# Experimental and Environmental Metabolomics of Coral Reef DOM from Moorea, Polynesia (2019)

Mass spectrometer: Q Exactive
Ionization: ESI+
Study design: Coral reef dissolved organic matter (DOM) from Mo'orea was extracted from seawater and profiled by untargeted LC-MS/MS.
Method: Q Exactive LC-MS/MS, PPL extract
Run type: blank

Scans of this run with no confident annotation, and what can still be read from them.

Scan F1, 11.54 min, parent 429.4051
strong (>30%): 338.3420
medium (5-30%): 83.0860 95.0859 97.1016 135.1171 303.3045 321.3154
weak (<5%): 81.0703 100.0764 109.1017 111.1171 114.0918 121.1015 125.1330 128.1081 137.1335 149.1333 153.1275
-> Best ion formula, uncertain: C25H53N2O3+.
Peaks: 81.0703 = C6H9+ | 83.0860 = C6H11+ | 95.0859 = C7H11+ | 97.1016 = C7H13+ | 111.1171 = C8H15+ | 114.0918 = C6H12NO+ | 135.1171 = C10H15+ | 149.1333 = C11H17+ | 303.3045 = C22H39+ | 321.3154 = C22H41O+ | 338.3420 = C22H44NO+ (loss of C3H9NO2)

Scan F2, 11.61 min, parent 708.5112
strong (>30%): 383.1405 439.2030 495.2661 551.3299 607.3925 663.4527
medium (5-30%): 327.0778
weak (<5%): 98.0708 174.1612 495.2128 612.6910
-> Likely siloxane background ion. This scan alone may not settle the call.

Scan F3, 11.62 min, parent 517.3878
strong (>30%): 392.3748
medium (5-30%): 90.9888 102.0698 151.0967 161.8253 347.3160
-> Best ion formula, uncertain: C32H53O5+. This ion alone may not settle the call. Some main peaks are unassigned, so the spectrum may be mixed.

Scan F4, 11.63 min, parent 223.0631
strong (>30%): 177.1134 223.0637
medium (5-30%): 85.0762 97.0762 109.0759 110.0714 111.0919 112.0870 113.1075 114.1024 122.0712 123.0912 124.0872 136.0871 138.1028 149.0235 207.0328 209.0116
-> Small ions: 136.0871 C7H10N3+, 123.0912 C7H11N2+, 122.0712 C6H8N3+, 111.0919 C6H11N2+, 110.0714 C5H8N3+, 109.0759 C6H9N2+, 97.0762 C5H9N2+, 85.0762 C4H9N2+. Commonly read as 110.0714 (histidine immonium), though other structures fit. No confident formula. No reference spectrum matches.

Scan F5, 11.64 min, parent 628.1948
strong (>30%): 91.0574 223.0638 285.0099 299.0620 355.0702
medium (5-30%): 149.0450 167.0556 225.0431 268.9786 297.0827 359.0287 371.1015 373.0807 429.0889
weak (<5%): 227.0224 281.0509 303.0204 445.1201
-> Likely siloxane background ion.

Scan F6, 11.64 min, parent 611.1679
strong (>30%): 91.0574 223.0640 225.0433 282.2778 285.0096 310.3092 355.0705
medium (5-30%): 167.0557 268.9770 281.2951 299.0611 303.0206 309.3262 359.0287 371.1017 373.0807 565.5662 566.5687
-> Likely siloxane background ion.

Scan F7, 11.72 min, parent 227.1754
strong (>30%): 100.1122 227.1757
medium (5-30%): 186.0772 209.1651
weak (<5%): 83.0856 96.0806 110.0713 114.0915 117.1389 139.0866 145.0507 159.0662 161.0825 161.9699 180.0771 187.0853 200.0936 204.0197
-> Tentatively 1,8-diazacyclotetradecane-2,7-dione, O=C1CCCCC(=O)NCCCCCCN1 (C12H22N2O2, [M+H]+).
Peaks: 83.0856 = C6H11+ | 100.1122 = C6H14N+ | 209.1651 = C12H21N2O+ (loss of H2O) | 227.1757 = C12H23N2O2+ precursor
Structure candidates for C12H22N2O2 [M+H]+, most likely first: 63% 1,8-diazacyclotetradecane-2,7-dione, O=C1CCCCC(=O)NCCCCCCN1 | 37% not listed

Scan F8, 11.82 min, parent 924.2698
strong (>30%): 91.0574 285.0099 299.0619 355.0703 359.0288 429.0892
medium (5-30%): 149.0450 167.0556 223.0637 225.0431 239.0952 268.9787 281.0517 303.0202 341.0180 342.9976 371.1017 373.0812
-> Likely siloxane background ion.

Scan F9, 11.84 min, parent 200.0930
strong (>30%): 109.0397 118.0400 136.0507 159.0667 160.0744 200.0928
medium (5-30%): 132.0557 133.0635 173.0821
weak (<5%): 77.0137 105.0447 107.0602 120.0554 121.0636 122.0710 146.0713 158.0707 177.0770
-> The ion is C10H10N5+.
Peaks: 118.0400 = C6H4N3+ (loss of C4H6N2) | 120.0554 = C6H6N3+ (loss of C4H4N2) | 122.0710 = C6H8N3+ (loss of C4H2N2) | 132.0557 = C7H6N3+ (loss of C3H4N2) | 133.0635 = C7H7N3+• | 159.0667 = C8H7N4+ (loss of C2H3N) | 160.0744 = C8H8N4+• | 173.0821 = C9H9N4+ (loss of HCN) | 200.0928 = C10H10N5+ precursor

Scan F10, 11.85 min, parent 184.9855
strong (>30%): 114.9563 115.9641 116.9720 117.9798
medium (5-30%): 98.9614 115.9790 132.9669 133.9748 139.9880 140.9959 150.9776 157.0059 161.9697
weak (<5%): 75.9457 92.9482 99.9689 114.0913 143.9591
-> Likely inorganic or metal-containing ion.

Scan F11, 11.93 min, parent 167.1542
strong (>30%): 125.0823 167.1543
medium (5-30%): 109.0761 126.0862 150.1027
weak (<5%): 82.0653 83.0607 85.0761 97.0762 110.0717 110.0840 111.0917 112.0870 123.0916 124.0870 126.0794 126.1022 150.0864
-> Small ions: 109.0761 C6H9N2+. No confident formula. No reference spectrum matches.

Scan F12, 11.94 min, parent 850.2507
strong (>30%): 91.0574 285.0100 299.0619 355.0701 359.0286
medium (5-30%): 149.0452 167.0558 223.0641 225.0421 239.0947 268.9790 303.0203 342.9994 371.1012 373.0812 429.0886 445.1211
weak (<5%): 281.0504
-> Likely siloxane background ion.

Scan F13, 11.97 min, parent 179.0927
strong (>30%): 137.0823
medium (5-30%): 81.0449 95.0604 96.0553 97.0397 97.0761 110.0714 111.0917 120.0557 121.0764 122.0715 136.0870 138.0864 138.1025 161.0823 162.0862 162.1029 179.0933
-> Ion C8H11N4O+, likely [M+H]+ of C8H10N4O; structure open.
Peaks: 81.0449 = C4H5N2+ (loss of C4H6N2O) | 95.0604 = C5H7N2+ (loss of C3H4N2O) | 96.0553 = C4H6N3+ (loss of C4H5NO) | 97.0397 = C4H5N2O+ (loss of C4H6N2) | 97.0761 = C5H9N2+ (loss of C3H2N2O) | 110.0714 = C5H8N3+ (loss of C3H3NO) | 111.0917 = C6H11N2+ (loss of C2N2O) | 120.0557 = C6H6N3+ (loss of C2H5NO) | 121.0764 = C7H9N2+ (loss of CH2N2O) | 122.0715 = C6H8N3+ (loss of C2H3NO) | 136.0870 = C7H10N3+ (loss of HNCO) | 137.0823 = C6H9N4+ (loss of C2H2O) | 161.0823 = C8H9N4+ (loss of H2O) | 179.0933 = C8H11N4O+ precursor

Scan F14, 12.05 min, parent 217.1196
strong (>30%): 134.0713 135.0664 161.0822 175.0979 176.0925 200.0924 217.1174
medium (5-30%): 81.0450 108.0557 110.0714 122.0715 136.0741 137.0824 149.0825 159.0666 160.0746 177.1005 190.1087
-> Mass differences fit NH3 to 200.0924. Formula candidates: C10H13N6+ (97% of fragment height). If C10H13N6+: fragments: 200.0924 C10H10N5+, 190.1087 C9H12N5+, 176.0925 C8H10N5+, 175.0979 C9H11N4+, 161.0822 C8H9N4+, 159.0666 C8H7N4+, 149.0825 C7H9N4+, 137.0824 C6H9N4+, 135.0664 C6H7N4+, 134.0713 C7H8N3+, 122.0715 C6H8N3+, 110.0714 C5H8N3+, 108.0557 C5H6N3+, 81.0450 C4H5N2+. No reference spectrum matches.

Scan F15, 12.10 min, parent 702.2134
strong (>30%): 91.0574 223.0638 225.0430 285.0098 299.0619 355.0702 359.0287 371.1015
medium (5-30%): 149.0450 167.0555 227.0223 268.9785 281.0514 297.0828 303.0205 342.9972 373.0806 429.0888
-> Likely siloxane background ion.

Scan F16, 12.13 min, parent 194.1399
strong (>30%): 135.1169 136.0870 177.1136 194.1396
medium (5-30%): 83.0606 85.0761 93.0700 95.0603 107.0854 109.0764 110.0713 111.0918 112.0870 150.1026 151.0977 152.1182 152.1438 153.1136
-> Ion C9H16N5+, likely [M+H]+ of C9H15N5; structure open.
Peaks: 83.0606 = C4H7N2+ | 85.0761 = C4H9N2+ | 95.0603 = C5H7N2+ (loss of C4H9N3) | 109.0764 = C6H9N2+ (loss of C3H7N3) | 110.0713 = C5H8N3+ (loss of C4H8N2) | 111.0918 = C6H11N2+ (loss of C3H5N3) | 112.0870 = C5H10N3+ (loss of C4H6N2) | 136.0870 = C7H10N3+ (loss of C2H6N2) | 150.1026 = C8H12N3+ (loss of CH4N2) | 151.0977 = C7H11N4+ (loss of C2H5N) | 152.1182 = C8H14N3+ (loss of CH2N2) | 153.1136 = C7H13N4+ (loss of C2H3N) | 194.1396 = C9H16N5+ precursor

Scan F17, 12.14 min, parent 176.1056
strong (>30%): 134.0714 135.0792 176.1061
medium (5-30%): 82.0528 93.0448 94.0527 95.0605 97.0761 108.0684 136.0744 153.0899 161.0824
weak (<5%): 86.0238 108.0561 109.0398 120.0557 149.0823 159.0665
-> Small ions: 161.0824 C8H9N4+, 134.0714 C7H8N3+. No confident formula. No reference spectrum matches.

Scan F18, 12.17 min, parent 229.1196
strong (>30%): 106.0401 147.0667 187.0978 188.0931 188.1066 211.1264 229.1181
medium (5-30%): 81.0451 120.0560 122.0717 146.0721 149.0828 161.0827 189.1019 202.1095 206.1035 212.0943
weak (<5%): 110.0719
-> Small ions: 147.0667 C7H7N4+, 106.0401 C5H4N3+, 81.0451 C4H5N2+. No confident formula. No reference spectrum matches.

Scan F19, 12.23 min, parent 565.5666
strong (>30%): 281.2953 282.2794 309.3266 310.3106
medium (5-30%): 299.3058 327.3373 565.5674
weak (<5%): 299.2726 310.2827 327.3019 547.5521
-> Likely N-[2-(hexadecanoylamino)ethyl]octadecanamide, CCCCCCCCCCCCCCCCCC(=O)NCCNC(=O)CCCCCCCCCCCCCCC or a close isomer (C36H72N2O2, [M+H]+).
Peaks: 281.2953 = C18H37N2+ | 282.2794 = C18H36NO+ | 299.3058 = C18H39N2O+ | 309.3266 = C20H41N2+ | 310.3106 = C20H40NO+ | 327.3373 = C20H43N2O+ | 565.5674 = C36H73N2O2+ precursor
Structure candidates for C36H72N2O2 [M+H]+, most likely first: 73% N-[2-(hexadecanoylamino)ethyl]octadecanamide, CCCCCCCCCCCCCCCCCC(=O)NCCNC(=O)CCCCCCCCCCCCCCC | 27% not listed

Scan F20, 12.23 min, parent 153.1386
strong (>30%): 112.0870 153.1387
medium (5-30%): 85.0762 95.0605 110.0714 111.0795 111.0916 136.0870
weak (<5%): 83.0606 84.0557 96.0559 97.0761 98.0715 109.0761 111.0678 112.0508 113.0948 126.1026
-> The ion is C9H17N2+. This scan alone may not settle the call.

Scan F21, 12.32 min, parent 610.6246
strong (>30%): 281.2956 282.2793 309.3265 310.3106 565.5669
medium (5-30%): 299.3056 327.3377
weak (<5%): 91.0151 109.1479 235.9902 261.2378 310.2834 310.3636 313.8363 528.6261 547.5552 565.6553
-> Best ion formula, uncertain: C38H80N3O2+. This ion alone may not settle the call.
Peaks: 281.2956 = C18H37N2+ | 282.2793 = C18H36NO+ | 299.3056 = C18H39N2O+ | 309.3265 = C20H41N2+ | 310.3106 = C20H40NO+ | 327.3377 = C20H43N2O+ | 565.5669 = C36H73N2O2+ (loss of C2H7N)

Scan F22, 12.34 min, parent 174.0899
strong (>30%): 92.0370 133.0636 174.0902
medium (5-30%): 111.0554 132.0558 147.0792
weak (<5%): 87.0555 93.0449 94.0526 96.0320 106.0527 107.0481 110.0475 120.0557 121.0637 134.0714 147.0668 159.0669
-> Mass differences fit HCN to 147.0792. Small ions: 147.0668 C7H7N4+, 134.0714 C7H8N3+, 132.0558 C7H6N3+. No confident formula. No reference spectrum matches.

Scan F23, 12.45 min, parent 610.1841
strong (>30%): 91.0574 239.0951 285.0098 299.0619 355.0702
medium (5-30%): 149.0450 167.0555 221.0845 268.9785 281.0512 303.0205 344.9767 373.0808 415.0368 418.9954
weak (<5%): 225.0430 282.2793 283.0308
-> Likely siloxane background ion.

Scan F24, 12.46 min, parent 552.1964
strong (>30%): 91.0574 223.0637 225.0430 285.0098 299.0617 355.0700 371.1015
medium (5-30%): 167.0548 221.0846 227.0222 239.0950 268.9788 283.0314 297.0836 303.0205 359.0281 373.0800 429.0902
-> Likely siloxane background ion.

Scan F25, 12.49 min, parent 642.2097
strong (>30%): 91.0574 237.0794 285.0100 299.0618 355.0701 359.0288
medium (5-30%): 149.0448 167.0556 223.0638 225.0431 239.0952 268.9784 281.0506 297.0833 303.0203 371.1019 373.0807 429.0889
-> Likely siloxane background ion.
